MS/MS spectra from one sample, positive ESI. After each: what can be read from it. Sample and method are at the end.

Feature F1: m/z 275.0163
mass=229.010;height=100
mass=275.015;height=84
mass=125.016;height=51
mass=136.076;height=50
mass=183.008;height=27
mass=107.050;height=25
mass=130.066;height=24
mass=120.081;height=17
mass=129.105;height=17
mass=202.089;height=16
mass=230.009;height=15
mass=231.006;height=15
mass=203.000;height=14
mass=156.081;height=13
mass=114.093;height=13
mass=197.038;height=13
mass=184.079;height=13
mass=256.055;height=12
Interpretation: Best ion formula, uncertain: C9H11N2O4S2+. A better scan would help confirm this. Eluted at 2.6 min.
Annotated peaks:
107.050 C7H7O+
120.081 C8H10N+
125.016 C5H5N2S+
130.066 C9H8N+
136.076 C8H10NO+
197.038 C8H9N2O2S+ loss of CH2O2S
229.010 C8H9N2O2S2+ loss of CH2O2
275.015 C9H11N2O4S2+ precursor
Possible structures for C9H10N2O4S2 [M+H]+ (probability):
Cc1cc(SCC(=O)O)nc(SCC(=O)O)n1, p=0.34
not listed, p=0.66

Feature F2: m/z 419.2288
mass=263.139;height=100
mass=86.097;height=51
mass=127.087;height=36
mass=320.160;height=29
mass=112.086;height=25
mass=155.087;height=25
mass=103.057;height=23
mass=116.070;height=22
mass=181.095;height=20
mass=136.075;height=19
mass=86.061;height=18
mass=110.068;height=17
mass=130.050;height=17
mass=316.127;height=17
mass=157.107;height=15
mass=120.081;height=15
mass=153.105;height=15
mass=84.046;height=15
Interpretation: Best ion formula, uncertain: C21H31N4O5+. Eluted at 2.6 min.
Annotated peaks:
86.097 C5H12N+
116.070 C5H10NO2+
120.081 C8H10N+
127.087 C6H11N2O+
130.050 C5H8NO3+
136.075 C8H10NO+
263.139 C14H19N2O3+
320.160 C16H22N3O4+ loss of C5H9NO

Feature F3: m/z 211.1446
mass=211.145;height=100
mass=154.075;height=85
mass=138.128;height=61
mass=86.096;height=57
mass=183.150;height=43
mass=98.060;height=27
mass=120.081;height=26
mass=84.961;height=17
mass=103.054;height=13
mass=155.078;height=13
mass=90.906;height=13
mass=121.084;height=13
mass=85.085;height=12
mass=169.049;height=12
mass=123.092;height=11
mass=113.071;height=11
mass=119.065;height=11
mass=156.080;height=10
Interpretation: Best ion formula, uncertain: C11H19N2O2+. Class: Carboxylic acids and derivatives. Eluted at 2.6 min.
Annotated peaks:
86.096 C5H12N+
98.060 C5H8NO+
103.054 C8H7+
113.071 C5H9N2O+ loss of C6H10O
120.081 C8H10N+ loss of C3H9NO2
123.092 C7H11N2+ loss of C4H8O2
138.128 C9H16N+ loss of C2H3NO2
183.150 C10H19N2O+ loss of CO
211.145 C11H19N2O2+ precursor

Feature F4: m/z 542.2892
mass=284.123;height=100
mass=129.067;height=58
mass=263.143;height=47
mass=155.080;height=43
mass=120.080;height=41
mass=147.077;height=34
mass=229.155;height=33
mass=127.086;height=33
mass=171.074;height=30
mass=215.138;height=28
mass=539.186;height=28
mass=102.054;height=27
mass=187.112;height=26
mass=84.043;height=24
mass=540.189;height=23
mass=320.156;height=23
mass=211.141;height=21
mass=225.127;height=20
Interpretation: Fragments with one fitting formula: 120.080 C8H10N+, 102.054 C4H8NO2+. Commonly read as 120.080 (phenylalanine immonium), though other structures fit. Formula: undetermined. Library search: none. Eluted at 2.6 min.

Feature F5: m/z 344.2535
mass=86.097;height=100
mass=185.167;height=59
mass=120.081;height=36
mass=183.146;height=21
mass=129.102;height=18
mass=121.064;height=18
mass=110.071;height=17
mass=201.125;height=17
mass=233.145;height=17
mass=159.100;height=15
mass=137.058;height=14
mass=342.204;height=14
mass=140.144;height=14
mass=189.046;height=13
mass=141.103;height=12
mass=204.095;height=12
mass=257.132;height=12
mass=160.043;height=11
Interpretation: Best ion formula, uncertain: C17H34N3O4+. A better scan would help confirm this. Eluted at 2.6 min.
Annotated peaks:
86.097 C5H12N+
110.071 C5H8N3+
120.081 C8H10N+
121.064 C6H7N3+•
129.102 C6H13N2O+
137.058 C6H7N3O+•
140.144 C9H18N+

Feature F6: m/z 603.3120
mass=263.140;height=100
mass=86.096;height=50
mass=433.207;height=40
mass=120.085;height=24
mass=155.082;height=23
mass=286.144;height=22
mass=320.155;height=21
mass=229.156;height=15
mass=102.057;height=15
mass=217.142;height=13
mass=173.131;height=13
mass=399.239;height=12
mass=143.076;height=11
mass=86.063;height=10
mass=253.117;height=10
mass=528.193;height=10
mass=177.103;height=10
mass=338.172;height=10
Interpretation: Likely formula C29H42N6O8 ([M+H]+, ion C29H43N6O8+). Class: Carboxylic acids and derivatives. A better scan would help confirm this. Eluted at 2.6 min.
Annotated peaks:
86.096 C5H12N+
155.082 C7H11N2O2+
177.103 C10H13N2O+
229.156 C14H19N3+•
253.117 C12H17N2O4+
263.140 C14H19N2O3+
286.144 C17H20NO3+
320.155 C11H22N5O6+
338.172 C16H24N3O5+
433.207 C21H29N4O6+

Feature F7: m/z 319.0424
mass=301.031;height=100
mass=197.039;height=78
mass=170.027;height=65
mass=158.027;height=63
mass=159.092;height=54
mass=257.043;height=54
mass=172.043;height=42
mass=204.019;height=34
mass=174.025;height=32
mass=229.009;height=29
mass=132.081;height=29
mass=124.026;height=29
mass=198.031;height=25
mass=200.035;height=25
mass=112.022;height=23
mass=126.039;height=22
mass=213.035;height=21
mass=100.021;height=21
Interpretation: Best ion formula, uncertain: C11H15N2O5S2+. A better scan would help confirm this. Eluted at 2.7 min.
Annotated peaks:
100.021 C4H6NS+
112.022 C5H6NS+
124.026 C3H10NS2+
126.039 C2H8NO5+
132.081 C9H10N+
158.027 C6H8NO2S+
159.092 C10H11N2+
170.027 C7H8NO2S+
172.043 C7H10NO2S+
174.025 C9H6N2S+•
200.035 C11H6NO3+
204.019 C6H8N2O4S+•
229.009 C8H9N2O2S2+ loss of C3H6O3
301.031 C11H13N2O4S2+ loss of H2O

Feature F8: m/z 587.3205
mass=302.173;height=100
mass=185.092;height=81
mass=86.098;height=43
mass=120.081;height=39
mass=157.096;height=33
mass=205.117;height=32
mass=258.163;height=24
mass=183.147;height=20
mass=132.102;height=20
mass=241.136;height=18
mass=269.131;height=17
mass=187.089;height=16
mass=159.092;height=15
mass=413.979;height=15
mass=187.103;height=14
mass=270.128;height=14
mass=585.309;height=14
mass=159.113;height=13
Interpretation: Likely formula C29H42N6O7 ([M+H]+, ion C29H43N6O7+). A better scan would help confirm this. Eluted at 2.7 min.
Annotated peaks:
120.081 C8H10N+
132.102 C6H14NO2+
159.092 C10H11N2+
159.113 C7H15N2O2+
185.092 C8H13N2O3+
269.131 C21H17+

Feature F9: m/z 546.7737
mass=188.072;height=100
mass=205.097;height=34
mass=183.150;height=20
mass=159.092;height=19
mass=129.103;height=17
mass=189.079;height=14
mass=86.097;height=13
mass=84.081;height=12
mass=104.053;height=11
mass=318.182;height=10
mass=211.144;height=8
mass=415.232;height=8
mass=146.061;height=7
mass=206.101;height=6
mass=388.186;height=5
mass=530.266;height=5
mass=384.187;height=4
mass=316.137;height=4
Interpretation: Fragments with one fitting formula: 159.092 C10H11N2+, 129.103 C6H13N2O+, 86.097 C5H12N+, 84.081 C5H10N+. Commonly read as 159.092 (tryptophan immonium), though other structures fit. Formula: undetermined. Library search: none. Eluted at 2.7 min.

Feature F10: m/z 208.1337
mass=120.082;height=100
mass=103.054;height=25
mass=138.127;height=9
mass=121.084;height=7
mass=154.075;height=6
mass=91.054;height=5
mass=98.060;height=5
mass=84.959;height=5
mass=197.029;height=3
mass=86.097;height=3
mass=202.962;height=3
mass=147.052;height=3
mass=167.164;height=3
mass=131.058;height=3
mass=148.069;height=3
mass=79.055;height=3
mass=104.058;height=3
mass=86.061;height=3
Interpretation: Ion formula C12H18NO2+; adduct and structure open. A better scan would help confirm this. Eluted at 2.7 min.

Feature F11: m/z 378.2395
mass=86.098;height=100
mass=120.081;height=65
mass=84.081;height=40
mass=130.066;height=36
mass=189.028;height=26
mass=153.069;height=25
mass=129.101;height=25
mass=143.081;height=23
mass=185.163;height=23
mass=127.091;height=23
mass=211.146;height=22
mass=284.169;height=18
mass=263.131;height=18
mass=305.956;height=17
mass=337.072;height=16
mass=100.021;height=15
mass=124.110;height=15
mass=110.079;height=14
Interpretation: Best ion formula, uncertain: C20H32N3O4+. Much of the strong signal is not assigned to this ion. Eluted at 2.7 min.

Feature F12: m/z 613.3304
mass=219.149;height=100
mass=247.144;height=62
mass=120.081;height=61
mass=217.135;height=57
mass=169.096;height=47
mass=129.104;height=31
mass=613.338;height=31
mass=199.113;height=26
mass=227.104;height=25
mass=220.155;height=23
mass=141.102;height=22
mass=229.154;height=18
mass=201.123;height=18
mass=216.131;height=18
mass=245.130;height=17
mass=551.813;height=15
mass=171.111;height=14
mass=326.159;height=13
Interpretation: Fragments with one fitting formula: 141.102 C7H13N2O+, 120.081 C8H10N+. Commonly read as 120.081 (phenylalanine immonium), though other structures fit. Formula: undetermined. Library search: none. Eluted at 2.7 min.

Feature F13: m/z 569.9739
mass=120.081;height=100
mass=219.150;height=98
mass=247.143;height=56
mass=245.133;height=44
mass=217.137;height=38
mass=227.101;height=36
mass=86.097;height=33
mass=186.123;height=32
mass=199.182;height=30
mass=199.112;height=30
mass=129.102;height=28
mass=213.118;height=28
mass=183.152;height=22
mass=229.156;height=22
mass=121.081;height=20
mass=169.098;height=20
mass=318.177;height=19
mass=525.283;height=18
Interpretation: Fragments with one fitting formula: 120.081 C8H10N+, 86.097 C5H12N+. Commonly read as 120.081 (phenylalanine immonium), 86.097 (leucine or isoleucine immonium), though other structures fit. Formula: undetermined. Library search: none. Eluted at 2.7 min.

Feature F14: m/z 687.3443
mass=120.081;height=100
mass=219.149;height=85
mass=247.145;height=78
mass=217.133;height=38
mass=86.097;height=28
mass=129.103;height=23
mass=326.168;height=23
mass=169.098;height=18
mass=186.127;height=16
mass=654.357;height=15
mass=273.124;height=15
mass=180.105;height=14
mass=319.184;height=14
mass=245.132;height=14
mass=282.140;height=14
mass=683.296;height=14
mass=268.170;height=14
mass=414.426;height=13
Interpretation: Fragments with one fitting formula: 120.081 C8H10N+, 86.097 C5H12N+. Commonly read as 120.081 (phenylalanine immonium), 86.097 (leucine or isoleucine immonium), though other structures fit. Formula: undetermined. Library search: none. Eluted at 2.8 min.

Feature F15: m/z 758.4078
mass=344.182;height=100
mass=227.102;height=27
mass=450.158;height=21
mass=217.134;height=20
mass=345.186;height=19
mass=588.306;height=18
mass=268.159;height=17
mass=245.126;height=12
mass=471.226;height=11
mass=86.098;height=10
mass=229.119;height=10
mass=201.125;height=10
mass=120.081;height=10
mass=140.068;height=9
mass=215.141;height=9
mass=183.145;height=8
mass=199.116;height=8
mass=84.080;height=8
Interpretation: Likely formula C37H55N7O10 ([M+H]+, ion C37H56N7O10+). A better scan would help confirm this. Eluted at 2.8 min.
Annotated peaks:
84.080 C5H10N+
120.081 C8H10N+
201.125 C12H15N3+•
217.134 C13H17N2O+
227.102 C10H15N2O4+
450.158 C14H24N7O10+
471.226 C24H31N4O6+
Possible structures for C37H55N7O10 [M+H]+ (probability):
CC(NC(=O)C(N)C(C)C)C(=O)N1CCCC1C(=O)NC(Cc1ccccc1)C(=O)N1CCCC1C(=O)NC(CCC(=O)O)C(=O)NC(C(=O)O)C(C)C (in silico), p=0.16
not listed, p=0.84

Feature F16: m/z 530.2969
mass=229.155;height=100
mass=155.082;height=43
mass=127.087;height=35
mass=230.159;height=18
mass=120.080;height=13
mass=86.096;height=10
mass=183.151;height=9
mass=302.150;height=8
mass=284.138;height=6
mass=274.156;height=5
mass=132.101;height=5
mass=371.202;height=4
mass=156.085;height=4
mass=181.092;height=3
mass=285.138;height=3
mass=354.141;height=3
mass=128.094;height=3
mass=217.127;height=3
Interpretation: [M+H]+ of C27H39N5O6; a weak lead is CCC(C)C(NC(=O)C1CCCN1C(=O)C(Cc1ccccc1)NC(=O)C1CCCN1C(=O)CN)C(=O)O or something close to it. Class: Polypeptides. Eluted at 2.8 min.
Annotated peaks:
86.096 C5H12N+
120.080 C8H10N+
127.087 C6H11N2O+
132.101 C6H14NO2+
155.082 C7H11N2O2+
229.155 C11H21N2O3+
284.138 C16H18N3O2+
302.150 C16H20N3O3+
Possible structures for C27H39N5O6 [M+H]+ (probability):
CCC(C)C(NC(=O)C1CCCN1C(=O)C(Cc1ccccc1)NC(=O)C1CCCN1C(=O)CN)C(=O)O, p=0.20
CC(C)CC(NC(=O)C1CCCN1C(=O)C(Cc1ccccc1)NC(=O)C1CCCN1C(=O)CN)C(=O)O, p=0.13
not listed, p=0.67

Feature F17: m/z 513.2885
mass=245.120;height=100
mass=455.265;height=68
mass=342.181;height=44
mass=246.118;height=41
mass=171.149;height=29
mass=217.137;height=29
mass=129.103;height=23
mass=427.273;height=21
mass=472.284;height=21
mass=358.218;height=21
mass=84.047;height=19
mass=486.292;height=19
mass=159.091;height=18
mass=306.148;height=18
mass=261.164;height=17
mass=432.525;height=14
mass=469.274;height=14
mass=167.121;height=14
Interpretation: Fragments with one fitting formula: 129.103 C6H13N2O+. Formula: undetermined. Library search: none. Eluted at 2.9 min.

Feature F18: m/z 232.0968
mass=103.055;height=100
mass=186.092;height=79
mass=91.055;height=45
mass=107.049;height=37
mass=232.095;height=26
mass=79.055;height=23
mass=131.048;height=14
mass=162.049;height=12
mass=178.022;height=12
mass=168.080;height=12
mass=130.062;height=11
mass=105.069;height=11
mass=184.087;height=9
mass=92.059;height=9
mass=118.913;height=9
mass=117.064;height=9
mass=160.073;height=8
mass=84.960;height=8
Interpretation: Likely formula C13H13NO3 ([M+H]+, ion C13H14NO3+). Eluted at 2.9 min.
Annotated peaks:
79.055 C6H7+
91.055 C7H7+
103.055 C8H7+
107.049 C7H7O+
168.080 C12H10N+ loss of CH2O2 + H2O
186.092 C12H12NO+ loss of CH2O2
232.095 C13H14NO3+ precursor

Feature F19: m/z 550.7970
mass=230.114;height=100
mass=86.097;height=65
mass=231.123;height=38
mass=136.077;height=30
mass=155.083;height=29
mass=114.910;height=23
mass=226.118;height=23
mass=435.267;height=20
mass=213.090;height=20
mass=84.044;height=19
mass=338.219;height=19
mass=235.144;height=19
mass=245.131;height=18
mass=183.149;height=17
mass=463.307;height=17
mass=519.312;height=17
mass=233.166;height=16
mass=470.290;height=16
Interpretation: Fragments with one fitting formula: 84.044 C4H6NO+. Commonly read as 84.044 (glutamate or glutamine fragment), though other structures fit. Formula: undetermined. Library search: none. Eluted at 2.9 min.

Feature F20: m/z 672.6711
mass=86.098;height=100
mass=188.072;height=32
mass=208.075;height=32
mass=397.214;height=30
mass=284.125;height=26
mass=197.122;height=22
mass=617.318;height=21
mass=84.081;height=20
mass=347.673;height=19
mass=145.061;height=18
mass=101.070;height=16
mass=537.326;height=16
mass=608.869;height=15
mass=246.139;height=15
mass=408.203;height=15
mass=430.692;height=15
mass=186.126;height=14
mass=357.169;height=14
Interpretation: Fragments with one fitting formula: 84.081 C5H10N+. Commonly read as 84.081 (lysine or pipecolate immonium), though other structures fit. Formula: undetermined. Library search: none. Eluted at 2.9 min.

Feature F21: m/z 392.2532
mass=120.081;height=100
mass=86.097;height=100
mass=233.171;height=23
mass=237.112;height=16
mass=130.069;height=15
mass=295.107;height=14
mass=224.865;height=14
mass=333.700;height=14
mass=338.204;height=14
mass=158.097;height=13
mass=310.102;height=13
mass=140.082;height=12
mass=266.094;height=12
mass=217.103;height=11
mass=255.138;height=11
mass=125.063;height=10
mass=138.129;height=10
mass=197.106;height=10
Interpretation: Best ion formula, uncertain: C21H34N3O4+. Eluted at 3.0 min.
Annotated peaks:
86.097 C5H12N+
120.081 C8H10N+
140.082 C6H10N3O+
158.097 C11H12N+
237.112 C13H17O4+
Possible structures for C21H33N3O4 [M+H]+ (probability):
Ile-Phe-Leu, CCC(C)C(N)C(=O)NC(Cc1ccccc1)C(=O)NC(CC(C)C)C(=O)O, p=0.09
Leu-Phe-Leu, CC(C)CC(N)C(=O)NC(Cc1ccccc1)C(=O)NC(CC(C)C)C(=O)O, p=0.08
Leu-Leu-Phe, CC(C)CC(N)C(=O)NC(CC(C)C)C(=O)NC(Cc1ccccc1)C(=O)O, p=0.06
Ile-Phe-Ile, CCC(C)C(N)C(=O)NC(Cc1ccccc1)C(=O)NC(C(=O)O)C(C)CC, p=0.05
Leu-Phe-Ile, CCC(C)C(NC(=O)C(Cc1ccccc1)NC(=O)C(N)CC(C)C)C(=O)O, p=0.05
not listed, p=0.67

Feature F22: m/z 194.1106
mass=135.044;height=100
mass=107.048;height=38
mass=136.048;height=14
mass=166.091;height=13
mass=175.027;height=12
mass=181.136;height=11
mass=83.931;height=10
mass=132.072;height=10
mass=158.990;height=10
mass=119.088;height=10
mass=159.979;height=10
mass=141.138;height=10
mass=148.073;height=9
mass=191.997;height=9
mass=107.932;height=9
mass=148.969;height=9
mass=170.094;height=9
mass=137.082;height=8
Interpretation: Formula: undetermined. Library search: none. Eluted at 3.1 min.

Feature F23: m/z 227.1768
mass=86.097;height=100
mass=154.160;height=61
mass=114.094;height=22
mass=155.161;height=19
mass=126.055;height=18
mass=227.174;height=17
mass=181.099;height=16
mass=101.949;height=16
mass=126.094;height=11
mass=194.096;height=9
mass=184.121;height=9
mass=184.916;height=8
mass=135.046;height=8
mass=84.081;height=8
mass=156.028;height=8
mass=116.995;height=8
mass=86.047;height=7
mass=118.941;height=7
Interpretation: Ion formula C12H23N2O2+; adduct and structure open. Class: Carboxylic acids and derivatives. A better scan would help confirm this. Eluted at 3.2 min.
Annotated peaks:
84.081 C5H10N+
86.097 C5H12N+
126.055 C6H8NO2+
154.160 C10H20N+ loss of C2H3NO2
227.174 C12H23N2O2+ precursor

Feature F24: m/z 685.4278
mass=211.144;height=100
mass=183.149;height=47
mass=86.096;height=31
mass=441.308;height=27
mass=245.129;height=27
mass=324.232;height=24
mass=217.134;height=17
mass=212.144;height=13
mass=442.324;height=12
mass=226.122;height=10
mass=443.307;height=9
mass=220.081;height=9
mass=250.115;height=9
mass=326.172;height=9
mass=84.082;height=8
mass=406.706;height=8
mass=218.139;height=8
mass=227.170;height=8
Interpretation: [M+H]+ of C36H56N6O7; a weak lead is CCC(C)C(NC(=O)C(NC(=O)C1CCCN1C(=O)C(Cc1ccccc1)NC(=O)C1CCCN1)C(C)CC)C(=O)NC(C(=O)O)C(C)C or something close to it. Class: Polypeptides. A better scan would help confirm this. Eluted at 3.3 min.
Annotated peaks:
86.096 C5H12N+
183.149 C10H19N2O+
211.144 C11H19N2O2+
217.134 C13H17N2O+
220.081 C8H14NO6+
226.122 C15H16NO+
245.129 C14H17N2O2+
250.115 C7H16N5O5+
324.232 C22H30NO+
326.172 C15H24N3O5+
441.308 C22H41N4O5+
442.324 C18H44N5O7+
443.307 C30H39N2O+
Possible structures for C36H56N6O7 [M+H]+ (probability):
CCC(C)C(NC(=O)C(NC(=O)C1CCCN1C(=O)C(Cc1ccccc1)NC(=O)C1CCCN1)C(C)CC)C(=O)NC(C(=O)O)C(C)C, p=0.13
not listed, p=0.87

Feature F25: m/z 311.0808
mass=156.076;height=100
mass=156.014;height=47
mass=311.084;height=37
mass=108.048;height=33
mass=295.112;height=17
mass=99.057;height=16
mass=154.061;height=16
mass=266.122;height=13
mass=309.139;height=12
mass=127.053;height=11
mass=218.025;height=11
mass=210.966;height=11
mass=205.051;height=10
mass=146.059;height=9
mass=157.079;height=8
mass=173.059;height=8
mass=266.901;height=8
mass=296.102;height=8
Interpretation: Tentatively Sulfadimethoxine, COc1cc(NS(=O)(=O)c2ccc(N)cc2)nc(OC)n1 (C12H14N4O4S, [M+H]+). Class: Benzene and substituted derivatives. Eluted at 3.3 min.
Annotated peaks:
108.048 C3H10NOS+
154.061 C6H8N3O2+
156.076 C6H10N3O2+
218.025 C9H6N4OS+•
311.084 C12H15N4O4S+ precursor
Possible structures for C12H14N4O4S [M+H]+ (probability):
Sulfadimethoxine, COc1cc(NS(=O)(=O)c2ccc(N)cc2)nc(OC)n1, p=0.56
Sulfadoxine, COc1ncnc(NS(=O)(=O)c2ccc(N)cc2)c1OC, p=0.19
sulphamoprine, COc1cc(OC)nc(NS(=O)(=O)c2ccc(N)cc2)n1, p=0.09
not listed, p=0.16

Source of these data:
Mass spectrometer: maXis
Preparation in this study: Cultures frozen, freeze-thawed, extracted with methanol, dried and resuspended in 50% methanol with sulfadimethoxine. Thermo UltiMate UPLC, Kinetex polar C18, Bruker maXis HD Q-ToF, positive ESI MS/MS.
Extract: methanol
Strain: Bifidobacterium longum subsp. longum 35B
Method: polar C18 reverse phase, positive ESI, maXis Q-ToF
Medium: fecal culture medium with bile salts
Time: 72 h anaerobic incubation
Run type: medium control
Project: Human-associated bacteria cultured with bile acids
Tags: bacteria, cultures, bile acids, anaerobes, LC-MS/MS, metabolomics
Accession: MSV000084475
